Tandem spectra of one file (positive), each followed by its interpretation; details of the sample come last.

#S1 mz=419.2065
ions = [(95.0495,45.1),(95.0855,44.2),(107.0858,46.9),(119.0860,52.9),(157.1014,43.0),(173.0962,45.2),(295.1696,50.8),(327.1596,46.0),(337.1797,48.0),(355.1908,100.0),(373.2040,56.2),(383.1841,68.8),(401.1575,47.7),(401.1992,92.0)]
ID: Likely formula C23H30O7 ([M+H]+, ion C23H31O7+). Estimated probability 0.72. It comes off at 432 s.
Peak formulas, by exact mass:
355.1908 C22H27O4+ (loss of CH2O2 + H2O)
337.1797 C22H25O3+ (loss of CH6O4)
327.1596 C20H23O4+ (loss of C3H8O3)
295.1696 C20H23O2+ (loss of C3H8O5)
173.0962 C12H13O+
157.1014 C12H13+
119.0860 C9H11+
107.0858 C8H11+
95.0855 C7H11+
95.0495 C6H7O+

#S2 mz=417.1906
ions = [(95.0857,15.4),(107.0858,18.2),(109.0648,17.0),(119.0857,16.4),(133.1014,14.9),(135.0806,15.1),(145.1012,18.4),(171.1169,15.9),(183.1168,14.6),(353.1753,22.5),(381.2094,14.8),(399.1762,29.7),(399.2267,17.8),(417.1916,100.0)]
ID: Ion formula probably C23H29O7+. Estimated probability 0.80. It comes off at 433 s.
Peak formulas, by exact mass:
417.1916 C23H29O7+ precursor
353.1753 C22H25O4+ (loss of CH2O2 + H2O)
183.1168 C14H15+
171.1169 C13H15+
145.1012 C11H13+
135.0806 C9H11O+
133.1014 C10H13+
119.0857 C9H11+
109.0648 C7H9O+
107.0858 C8H11+
95.0857 C7H11+

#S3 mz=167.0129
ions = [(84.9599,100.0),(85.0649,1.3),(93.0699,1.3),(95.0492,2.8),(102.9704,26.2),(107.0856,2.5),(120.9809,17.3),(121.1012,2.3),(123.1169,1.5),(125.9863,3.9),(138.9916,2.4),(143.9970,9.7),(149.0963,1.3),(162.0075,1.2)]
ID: Reads as inorganic or metal-containing ion. Estimated probability 0.80. It comes off at 438 s.

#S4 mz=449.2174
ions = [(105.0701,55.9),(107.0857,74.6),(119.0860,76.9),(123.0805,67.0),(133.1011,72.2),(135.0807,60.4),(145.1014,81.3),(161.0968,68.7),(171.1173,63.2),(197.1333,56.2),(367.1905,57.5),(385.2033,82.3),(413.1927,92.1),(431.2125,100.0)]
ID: Ion formula probably C24H33O8+. Estimated probability 0.83. It comes off at 439 s.
Peak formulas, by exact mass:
367.1905 C23H27O4+ (loss of CH6O4)
197.1333 C15H17+
171.1173 C13H15+
161.0968 C11H13O+
145.1014 C11H13+
135.0807 C9H11O+
133.1011 C10H13+
123.0805 C8H11O+
119.0860 C9H11+
107.0857 C8H11+
105.0701 C8H9+

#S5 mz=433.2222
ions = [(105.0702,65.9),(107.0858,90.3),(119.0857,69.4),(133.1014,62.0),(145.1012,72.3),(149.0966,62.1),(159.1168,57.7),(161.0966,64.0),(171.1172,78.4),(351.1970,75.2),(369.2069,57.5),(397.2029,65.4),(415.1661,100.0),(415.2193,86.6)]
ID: Ion formula probably C24H33O7+. Estimated probability 0.85. It comes off at 441 s.
Peak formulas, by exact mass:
369.2069 C23H29O4+ (loss of CH2O2 + H2O)
351.1970 C23H27O3+ (loss of CH6O4)
171.1172 C13H15+
161.0966 C11H13O+
159.1168 C12H15+
149.0966 C10H13O+
145.1012 C11H13+
133.1014 C10H13+
119.0857 C9H11+
107.0858 C8H11+
105.0702 C8H9+

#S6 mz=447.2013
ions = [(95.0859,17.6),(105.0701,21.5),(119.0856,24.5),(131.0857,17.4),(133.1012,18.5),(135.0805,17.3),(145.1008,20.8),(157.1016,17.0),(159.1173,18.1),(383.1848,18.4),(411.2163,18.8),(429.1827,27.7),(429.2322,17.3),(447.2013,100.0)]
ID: Ion formula probably C24H31O8+. Estimated probability 0.80. It comes off at 441 s.
Peak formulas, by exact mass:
447.2013 C24H31O8+ precursor
383.1848 C23H27O5+ (loss of CH2O2 + H2O)
159.1173 C12H15+
157.1016 C12H13+
145.1008 C11H13+
135.0805 C9H11O+
133.1012 C10H13+
131.0857 C10H11+
119.0856 C9H11+
105.0701 C8H9+
95.0859 C7H11+

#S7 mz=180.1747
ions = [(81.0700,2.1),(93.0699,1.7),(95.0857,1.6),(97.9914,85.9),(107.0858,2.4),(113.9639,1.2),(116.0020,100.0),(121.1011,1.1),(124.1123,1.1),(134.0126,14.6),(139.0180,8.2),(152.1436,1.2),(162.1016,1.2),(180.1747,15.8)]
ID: Ion formula C12H22N+; adduct and structure open. This scan alone may not settle the call. Much of the strong signal is not assigned to this ion. It comes off at 446 s.

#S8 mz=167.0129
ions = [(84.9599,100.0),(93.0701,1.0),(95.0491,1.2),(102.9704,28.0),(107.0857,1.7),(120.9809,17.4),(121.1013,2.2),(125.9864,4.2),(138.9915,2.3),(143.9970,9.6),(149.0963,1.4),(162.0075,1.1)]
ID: Reads as inorganic or metal-containing ion. Estimated probability 0.80. It comes off at 462 s.

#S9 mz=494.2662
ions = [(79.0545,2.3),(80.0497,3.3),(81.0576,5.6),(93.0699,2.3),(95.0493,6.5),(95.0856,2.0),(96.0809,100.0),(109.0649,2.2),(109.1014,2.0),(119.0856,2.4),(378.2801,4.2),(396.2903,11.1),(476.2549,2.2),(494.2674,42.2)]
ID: Neutral losses: H3PO4 to 396.2903. By mass alone: 96.0809 C6H10N+, 95.0493 C6H7O+. Ranked ion formulas (unconfirmed): C28H36N3O5+ 0.09. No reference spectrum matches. It comes off at 465 s.

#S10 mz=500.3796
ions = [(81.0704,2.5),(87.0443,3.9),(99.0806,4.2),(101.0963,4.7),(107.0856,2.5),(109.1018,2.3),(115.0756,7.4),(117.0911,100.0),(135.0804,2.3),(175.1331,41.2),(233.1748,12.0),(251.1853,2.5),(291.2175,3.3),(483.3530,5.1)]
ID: [M+NH4]+ of C24H50O9, probably PPG (8), CC(O)COC(C)COC(C)COC(C)COC(C)COC(C)COC(C)COC(C)CO. Estimated probability 0.75. It comes off at 465 s.
Structure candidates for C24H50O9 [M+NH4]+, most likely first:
PPG (8), CC(O)COC(C)COC(C)COC(C)COC(C)COC(C)COC(C)COC(C)CO (0.75)
OCCCOCCCOCCCOCCCOCCCOCCCOCCCOCCCO (0.05)
CC(O)COC(C)COC(C)COC(C)COCC(C)OCC(C)OCC(C)OCC(C)O (0.04)
not listed (0.16)
Peak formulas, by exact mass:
483.3530 C24H51O9+ (loss of NH3)
233.1748 C12H25O4+
175.1331 C9H19O3+
117.0911 C6H13O2+
115.0756 C6H11O2+
101.0963 C6H13O+
99.0806 C6H11O+

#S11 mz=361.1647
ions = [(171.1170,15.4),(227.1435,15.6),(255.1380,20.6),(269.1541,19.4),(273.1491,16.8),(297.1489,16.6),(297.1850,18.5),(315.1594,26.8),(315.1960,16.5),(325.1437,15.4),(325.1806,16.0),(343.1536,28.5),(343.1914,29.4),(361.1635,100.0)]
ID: Likely formula C20H24O6 ([M+H]+, ion C20H25O6+). Estimated probability 0.86. It comes off at 465 s.
Peak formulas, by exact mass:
361.1635 C20H25O6+ precursor
343.1536 C20H23O5+ (loss of H2O)
325.1437 C20H21O4+ (loss of 2 H2O)
315.1594 C19H23O4+ (loss of CH2O2)
297.1489 C19H21O3+ (loss of CH2O2 + H2O)
273.1491 C17H21O3+ (loss of C3H4O3)
269.1541 C18H21O2+ (loss of C2H4O4)
255.1380 C17H19O2+ (loss of C3H6O4)
227.1435 C16H19O+ (loss of C4H6O5)
171.1170 C13H15+ (loss of C7H10O6)

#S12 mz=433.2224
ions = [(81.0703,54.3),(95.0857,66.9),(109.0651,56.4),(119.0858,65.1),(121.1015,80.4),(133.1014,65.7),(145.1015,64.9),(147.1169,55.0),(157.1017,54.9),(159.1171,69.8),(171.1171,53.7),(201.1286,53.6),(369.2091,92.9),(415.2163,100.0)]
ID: Ion formula probably C24H33O7+. Estimated probability 0.84. It comes off at 467 s.
Peak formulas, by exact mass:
171.1171 C13H15+
159.1171 C12H15+
157.1017 C12H13+
147.1169 C11H15+
145.1015 C11H13+
133.1014 C10H13+
121.1015 C9H13+
119.0858 C9H11+
109.0651 C7H9O+
95.0857 C7H11+
81.0703 C6H9+

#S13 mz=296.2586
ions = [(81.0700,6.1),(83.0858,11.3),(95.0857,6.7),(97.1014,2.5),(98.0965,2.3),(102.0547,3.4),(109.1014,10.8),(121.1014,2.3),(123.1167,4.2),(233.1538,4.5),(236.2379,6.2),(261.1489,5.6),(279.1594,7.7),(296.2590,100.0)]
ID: Likely formula C18H33NO2 ([M+H]+, ion C18H34NO2+). Estimated probability 0.73. It comes off at 468 s.
Peak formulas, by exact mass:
296.2590 C18H34NO2+ precursor
236.2379 C16H30N+ (loss of C2H4O2)
123.1167 C9H15+ (loss of C9H19NO2)
121.1014 C9H13+ (loss of C9H21NO2)
109.1014 C8H13+ (loss of C10H21NO2)
102.0547 C4H8NO2+ (loss of C14H26)
98.0965 C6H12N+ (loss of C12H22O2)
97.1014 C7H13+ (loss of C11H21NO2)
95.0857 C7H11+
83.0858 C6H11+
81.0700 C6H9+

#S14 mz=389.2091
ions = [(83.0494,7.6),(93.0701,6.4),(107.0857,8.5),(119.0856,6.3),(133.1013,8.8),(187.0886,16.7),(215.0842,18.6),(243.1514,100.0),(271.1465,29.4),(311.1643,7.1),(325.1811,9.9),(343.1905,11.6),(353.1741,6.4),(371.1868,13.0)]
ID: Neutral losses: C6H10O4 to 243.1514. By mass alone: 133.1013 C10H13+, 119.0856 C9H11+, 107.0857 C8H11+, 93.0701 C7H9+, 83.0494 C5H7O+. Formula: undetermined. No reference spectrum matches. It comes off at 478 s.

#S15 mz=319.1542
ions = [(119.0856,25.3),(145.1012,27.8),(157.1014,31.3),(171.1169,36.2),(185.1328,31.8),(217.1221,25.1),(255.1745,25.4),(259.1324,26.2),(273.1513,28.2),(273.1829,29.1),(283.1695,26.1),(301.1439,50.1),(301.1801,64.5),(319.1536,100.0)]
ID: Ion formula C18H23O5+; adduct and structure open. Estimated probability 1.00. It comes off at 480 s.
Peak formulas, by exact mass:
319.1536 C18H23O5+ precursor
301.1439 C18H21O4+ (loss of H2O)
259.1324 C16H19O3+ (loss of C2H4O2)
217.1221 C14H17O2+ (loss of C4H6O3)
185.1328 C14H17+ (loss of C4H6O5)
171.1169 C13H15+ (loss of C5H8O5)
157.1014 C12H13+ (loss of C6H10O5)
145.1012 C11H13+ (loss of C7H10O5)
119.0856 C9H11+

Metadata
Source given for the study: environmental samples
Acquired on: Q Exactive
Method: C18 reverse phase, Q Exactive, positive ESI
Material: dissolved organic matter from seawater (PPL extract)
Extract: solid phase extraction (PPL), methanol
Study: Lab ETNP 2017 and 2018
